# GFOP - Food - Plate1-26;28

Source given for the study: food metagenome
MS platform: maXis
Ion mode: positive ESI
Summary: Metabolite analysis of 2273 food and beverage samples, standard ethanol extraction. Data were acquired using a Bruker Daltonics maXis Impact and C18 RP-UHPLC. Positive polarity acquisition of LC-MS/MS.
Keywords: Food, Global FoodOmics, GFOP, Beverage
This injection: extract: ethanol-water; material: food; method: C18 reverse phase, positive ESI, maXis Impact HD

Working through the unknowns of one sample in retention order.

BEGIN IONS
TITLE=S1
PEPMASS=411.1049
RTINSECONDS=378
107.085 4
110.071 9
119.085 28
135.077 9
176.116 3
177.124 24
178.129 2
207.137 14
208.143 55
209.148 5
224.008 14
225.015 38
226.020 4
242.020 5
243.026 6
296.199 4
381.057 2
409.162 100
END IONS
Tentative composition C20H20NaO8+. Much of the strong signal is not assigned to this ion.

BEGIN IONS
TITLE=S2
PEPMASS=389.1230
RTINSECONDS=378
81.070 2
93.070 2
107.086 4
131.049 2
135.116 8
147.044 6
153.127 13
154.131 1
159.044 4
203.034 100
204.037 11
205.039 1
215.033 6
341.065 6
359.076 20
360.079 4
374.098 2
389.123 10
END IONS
[M+H]+ of C20H20O8; probably 5-Demethylnobiletin, COc1ccc(-c2cc(=O)c3c(O)c(OC)c(OC)c(OC)c3o2)cc1OC or a near isomer. Likely class: Flavonoids.
Assigned peaks: 135.116 = C10H15+ | 147.044 = C9H7O2+ | 203.034 = C11H7O4+ | 215.033 = C12H7O4+ | 341.065 = C18H13O7+ (C2H8O lost) | 359.076 = C18H15O8+ (C2H6 lost) | 389.123 = precursor
Structure candidates for C20H20O8 [M+H]+, most likely first: 5-Demethylnobiletin, COc1ccc(-c2cc(=O)c3c(O)c(OC)c(OC)c(OC)c3o2)cc1OC, p=0.06 | UNII-8YB4C23QVN, COc1ccc(-c2cc(=O)c3c(OC)c(OC)c(O)c(OC)c3o2)cc1OC, p=0.04 | none of these, p=0.90

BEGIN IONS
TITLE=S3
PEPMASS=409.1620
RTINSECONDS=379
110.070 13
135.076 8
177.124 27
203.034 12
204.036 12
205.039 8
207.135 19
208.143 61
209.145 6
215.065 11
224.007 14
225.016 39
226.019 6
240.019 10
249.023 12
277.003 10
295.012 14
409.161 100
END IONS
Composition C22H26NaO6+; not identified further.

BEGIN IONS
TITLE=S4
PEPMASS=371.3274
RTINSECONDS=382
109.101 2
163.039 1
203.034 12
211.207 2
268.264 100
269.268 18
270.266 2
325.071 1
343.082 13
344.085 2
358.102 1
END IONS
Tentative composition C21H43N2O3+.
Assigned peaks: 268.264 = C17H34NO+

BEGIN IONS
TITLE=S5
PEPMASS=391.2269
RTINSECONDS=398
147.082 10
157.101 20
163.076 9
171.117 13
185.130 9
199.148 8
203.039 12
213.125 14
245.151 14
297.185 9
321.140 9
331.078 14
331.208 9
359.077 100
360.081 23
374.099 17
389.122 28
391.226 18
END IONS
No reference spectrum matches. No formula scored well. Low-mass fragments fit 171.117 C13H15+, 157.101 C12H13+.

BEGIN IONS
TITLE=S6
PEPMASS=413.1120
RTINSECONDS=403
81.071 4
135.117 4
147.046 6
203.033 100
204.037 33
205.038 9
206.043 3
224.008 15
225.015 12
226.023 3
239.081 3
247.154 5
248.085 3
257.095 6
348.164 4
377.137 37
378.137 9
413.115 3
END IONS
Tentative composition C21H23ClNaO5+.
Assigned peaks: 203.033 = C11H7O4+ | 225.015 = C11H6NaO4+ | 257.095 = C19H13O+ | 413.115 = precursor

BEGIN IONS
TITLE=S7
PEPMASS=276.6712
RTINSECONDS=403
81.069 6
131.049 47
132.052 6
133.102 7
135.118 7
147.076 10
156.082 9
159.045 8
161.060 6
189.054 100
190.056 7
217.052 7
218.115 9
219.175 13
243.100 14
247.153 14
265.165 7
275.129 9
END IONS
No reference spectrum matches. No formula scored well.

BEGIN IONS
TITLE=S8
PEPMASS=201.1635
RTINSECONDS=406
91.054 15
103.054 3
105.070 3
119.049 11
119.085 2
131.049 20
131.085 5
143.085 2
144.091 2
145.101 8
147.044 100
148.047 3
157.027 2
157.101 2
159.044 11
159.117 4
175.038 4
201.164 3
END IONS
Tentative composition C15H21+. The call may need more than this one scan. Much of the strong signal is not assigned to this ion.

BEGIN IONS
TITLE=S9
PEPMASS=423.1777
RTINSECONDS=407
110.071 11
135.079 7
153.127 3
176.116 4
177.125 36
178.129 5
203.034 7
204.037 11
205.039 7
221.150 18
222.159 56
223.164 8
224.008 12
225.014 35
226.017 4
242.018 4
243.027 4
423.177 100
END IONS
Ion C23H28NaO6+, likely [M+Na]+ of C23H28O6; structure open.

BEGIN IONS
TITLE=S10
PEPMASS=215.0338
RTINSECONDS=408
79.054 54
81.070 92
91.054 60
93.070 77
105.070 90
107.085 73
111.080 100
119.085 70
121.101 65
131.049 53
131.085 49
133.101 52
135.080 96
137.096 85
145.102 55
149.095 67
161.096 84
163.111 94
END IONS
Tentative composition C12H7O4+. The call may need more than this one scan. Much of the strong signal is not assigned to this ion.

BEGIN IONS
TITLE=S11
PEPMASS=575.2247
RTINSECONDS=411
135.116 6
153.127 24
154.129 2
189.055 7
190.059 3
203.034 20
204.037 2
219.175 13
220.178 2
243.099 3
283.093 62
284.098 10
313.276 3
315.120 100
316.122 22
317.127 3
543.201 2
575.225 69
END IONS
Tentative composition C31H36NaO9+.
Assigned peaks: 135.116 = C10H15+ | 153.127 = C10H17O+ | 189.055 = C11H9O3+ | 203.034 = C11H7O4+ | 219.175 = C15H23O+ | 283.093 = C15H16NaO4+ | 315.120 = C16H20NaO5+ | 575.225 = precursor

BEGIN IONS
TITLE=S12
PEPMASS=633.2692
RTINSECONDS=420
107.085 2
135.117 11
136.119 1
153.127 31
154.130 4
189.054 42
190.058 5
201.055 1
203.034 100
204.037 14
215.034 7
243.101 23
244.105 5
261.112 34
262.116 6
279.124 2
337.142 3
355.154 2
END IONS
Tentative composition C36H41O10+.
Assigned peaks: 135.117 = C10H15+ | 153.127 = C10H17O+ | 189.054 = C11H9O3+ | 203.034 = C11H7O4+ | 215.034 = C12H7O4+ | 243.101 = C15H15O3+ | 261.112 = C15H17O4+
Structure candidates for C36H40O10 [M+H]+, most likely first: COc1ccc2ccc(=O)oc2c1CC(O)C(C)(C)OC(CCC(C)=CCOc1c2ccoc2cc2oc(=O)ccc12)C(C)(C)O (in silico), p=0.13 | none of these, p=0.87

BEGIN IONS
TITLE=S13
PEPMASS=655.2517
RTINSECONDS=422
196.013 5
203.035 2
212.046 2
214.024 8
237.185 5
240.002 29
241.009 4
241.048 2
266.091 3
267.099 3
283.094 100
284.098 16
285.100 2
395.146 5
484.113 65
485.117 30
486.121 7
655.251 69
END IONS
Ion C36H40NaO10+, likely [M+Na]+ of C36H40O10; structure open.
Assigned peaks: 237.185 = C15H25O2+ | 283.094 = C15H16NaO4+ | 395.146 = C21H24NaO6+ | 484.113 = C26H21NaO8+• | 655.251 = precursor
Structure candidates for C36H40O10 [M+Na]+, most likely first: COc1ccc2ccc(=O)oc2c1CC1OC2(C=Cc3c(cc4occc4c3OCC=C(C)CCC(O)C(C)(C)O)O2)OC1(C)C (in silico), p=0.15 | none of these, p=0.85

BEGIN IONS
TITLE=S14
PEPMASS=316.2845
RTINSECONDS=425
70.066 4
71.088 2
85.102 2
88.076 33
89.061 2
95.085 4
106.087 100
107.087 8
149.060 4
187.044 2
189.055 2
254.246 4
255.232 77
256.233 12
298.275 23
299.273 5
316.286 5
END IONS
[M+H]+ of C18H37NO3; probably N,N-bis(2-hydroxyethyl)tetradecanamide, CCCCCCCCCCCCCC(=O)N(CCO)CCO or a near isomer. Likely class: Fatty Acyls.
Assigned peaks: 88.076 = C4H10NO+ | 95.085 = C7H11+ | 106.087 = C4H12NO2+ | 255.232 = C16H31O2+ (C2H7NO lost) | 298.275 = C18H36NO2+ (H2O lost) | 316.286 = precursor
Structure candidates for C18H37NO3 [M+H]+, most likely first: N,N-bis(2-hydroxyethyl)tetradecanamide, CCCCCCCCCCCCCC(=O)N(CCO)CCO, p=0.72 | none of these, p=0.28

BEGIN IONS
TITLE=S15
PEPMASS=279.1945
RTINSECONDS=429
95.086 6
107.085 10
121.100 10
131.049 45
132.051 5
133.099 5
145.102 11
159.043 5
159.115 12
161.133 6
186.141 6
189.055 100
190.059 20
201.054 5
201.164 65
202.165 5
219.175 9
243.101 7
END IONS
Tentative composition C17H27O3+. The call may need more than this one scan.

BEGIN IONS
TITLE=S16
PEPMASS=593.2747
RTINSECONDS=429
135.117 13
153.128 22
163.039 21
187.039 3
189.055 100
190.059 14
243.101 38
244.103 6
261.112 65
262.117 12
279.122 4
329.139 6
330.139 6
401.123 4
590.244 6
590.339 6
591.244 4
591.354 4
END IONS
Tentative composition C34H41O9+.
Assigned peaks: 135.117 = C10H15+ | 153.128 = C10H17O+ | 163.039 = C9H7O3+ | 189.055 = C11H9O3+ | 243.101 = C15H15O3+ | 261.112 = C15H17O4+ | 279.122 = C15H19O5+ | 329.139 = C19H21O5+

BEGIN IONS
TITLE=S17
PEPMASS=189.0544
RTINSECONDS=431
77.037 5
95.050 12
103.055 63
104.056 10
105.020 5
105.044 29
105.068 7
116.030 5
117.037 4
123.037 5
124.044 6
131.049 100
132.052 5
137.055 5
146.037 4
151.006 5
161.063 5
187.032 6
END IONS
Tentative composition C11H9O3+. The call may need more than this one scan.
Assigned peaks: 103.055 = C8H7+ (C3H2O3 lost) | 131.049 = C9H7O+ (C2H2O2 lost)

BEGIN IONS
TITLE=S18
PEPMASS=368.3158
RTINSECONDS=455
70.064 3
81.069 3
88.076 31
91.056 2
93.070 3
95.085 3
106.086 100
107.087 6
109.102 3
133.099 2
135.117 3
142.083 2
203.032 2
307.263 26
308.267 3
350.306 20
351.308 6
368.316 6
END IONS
A weak lead: FA 18:2 amide of diethanolamine, C22H41NO3, [M+H]+.
Assigned peaks: 88.076 = C4H10NO+ | 106.086 = C4H12NO2+ | 307.263 = C20H35O2+ (C2H7NO lost) | 350.306 = C22H40NO2+ (H2O lost) | 368.316 = precursor

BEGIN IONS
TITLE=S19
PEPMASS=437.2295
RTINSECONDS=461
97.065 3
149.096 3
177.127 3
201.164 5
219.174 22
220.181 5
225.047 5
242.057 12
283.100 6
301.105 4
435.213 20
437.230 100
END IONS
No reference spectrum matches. No formula scored well. Low-mass fragments fit 149.096 C10H13O+, 97.065 C6H9O+.

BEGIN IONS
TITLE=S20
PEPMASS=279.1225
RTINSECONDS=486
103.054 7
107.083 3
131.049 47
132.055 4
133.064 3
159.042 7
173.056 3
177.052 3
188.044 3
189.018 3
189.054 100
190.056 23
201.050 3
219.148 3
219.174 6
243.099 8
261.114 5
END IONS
Tentative composition C15H19O5+. The call may need more than this one scan.
Assigned peaks: 103.054 = C8H7+ | 131.049 = C9H7O+ | 189.054 = C11H9O3+ (C4H10O2 lost)
Structure candidates for C15H18O5 [M+H]+, most likely first: Meranzin, COc1ccc2ccc(=O)oc2c1CC(O)C(C)(C)O, p=0.54 | none of these, p=0.46

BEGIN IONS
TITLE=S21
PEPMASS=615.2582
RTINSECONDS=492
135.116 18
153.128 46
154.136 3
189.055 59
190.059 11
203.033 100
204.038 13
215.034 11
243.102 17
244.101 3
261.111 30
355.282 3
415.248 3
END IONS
Tentative composition C36H39O9+. Another ion of the same compound would help confirm this.
Assigned peaks: 135.116 = C10H15+ | 153.128 = C10H17O+ | 189.055 = C11H9O3+ | 203.033 = C11H7O4+ | 215.034 = C12H7O4+ | 243.102 = C15H15O3+ | 261.111 = C15H17O4+

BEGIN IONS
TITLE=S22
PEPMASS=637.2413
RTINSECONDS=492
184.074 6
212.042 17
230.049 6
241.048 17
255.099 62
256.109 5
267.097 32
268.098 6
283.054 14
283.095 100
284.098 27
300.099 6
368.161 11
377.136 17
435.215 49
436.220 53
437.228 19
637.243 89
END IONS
Tentative composition C36H38NaO9+.
Assigned peaks: 241.048 = C12H10NaO4+ | 255.099 = C14H16NaO3+ | 283.095 = C15H16NaO4+ | 368.161 = C22H24O5+• | 377.136 = C21H22NaO5+ | 637.243 = precursor

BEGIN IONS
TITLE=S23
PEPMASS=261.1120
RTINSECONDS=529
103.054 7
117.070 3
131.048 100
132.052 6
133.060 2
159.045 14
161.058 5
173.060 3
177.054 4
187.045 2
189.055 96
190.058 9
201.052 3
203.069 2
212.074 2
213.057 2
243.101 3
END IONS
[M+H]+ of C15H16O4; a weak lead is Isomeranzin, COc1ccc2ccc(=O)oc2c1CC(=O)C(C)C or something close to it. Likely class: Coumarins and derivatives.
Assigned peaks: 103.054 = C8H7+ | 131.048 = C9H7O+ | 159.045 = C10H7O2+ | 177.054 = C10H9O3+ (C5H8O lost) | 189.055 = C11H9O3+ (C4H8O lost)
Structure candidates, most likely first: Meranzin, COc1ccc2ccc(=O)oc2c1CC(O)C(C)(C)O as [M+H-H2O]+, p=0.13 | Isomeranzin, COc1ccc2ccc(=O)oc2c1CC(=O)C(C)C as [M+H]+, p=0.09 | Meranzin, COc1ccc2ccc(=O)oc2c1CC1OC1(C)C as [M+H]+, p=0.08 | none of these, p=0.70

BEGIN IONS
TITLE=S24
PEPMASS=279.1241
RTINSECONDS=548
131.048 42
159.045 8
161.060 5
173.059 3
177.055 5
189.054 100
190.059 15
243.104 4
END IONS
[M+H]+ of C15H18O5; probably Meranzin, COc1ccc2ccc(=O)oc2c1CC(O)C(C)(C)O or a near isomer. Likely class: Coumarins and derivatives.
Assigned peaks: 131.048 = C9H7O+ | 159.045 = C10H7O2+ | 161.060 = C10H9O2+ | 177.055 = C10H9O3+ | 189.054 = C11H9O3+ (C4H10O2 lost)
Structure candidates for C15H18O5 [M+H]+, most likely first: Meranzin, COc1ccc2ccc(=O)oc2c1CC(O)C(C)(C)O, p=0.43 | none of these, p=0.57

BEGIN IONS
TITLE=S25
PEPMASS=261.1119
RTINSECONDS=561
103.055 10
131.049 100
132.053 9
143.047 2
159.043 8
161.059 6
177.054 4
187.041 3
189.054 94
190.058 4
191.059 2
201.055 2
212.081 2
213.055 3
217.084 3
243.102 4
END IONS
[M+H]+ of C15H16O4; a weak lead is Isomeranzin, COc1ccc2ccc(=O)oc2c1CC(=O)C(C)C or something close to it. Likely class: Coumarins and derivatives.
Assigned peaks: 103.055 = C8H7+ | 131.049 = C9H7O+ | 159.043 = C10H7O2+ | 161.059 = C10H9O2+ | 189.054 = C11H9O3+ (C4H8O lost)
Structure candidates, most likely first: Meranzin, COc1ccc2ccc(=O)oc2c1CC(O)C(C)(C)O as [M+H-H2O]+, p=0.13 | Isomeranzin, COc1ccc2ccc(=O)oc2c1CC(=O)C(C)C as [M+H]+, p=0.09 | Meranzin, COc1ccc2ccc(=O)oc2c1CC1OC1(C)C as [M+H]+, p=0.08 | none of these, p=0.70
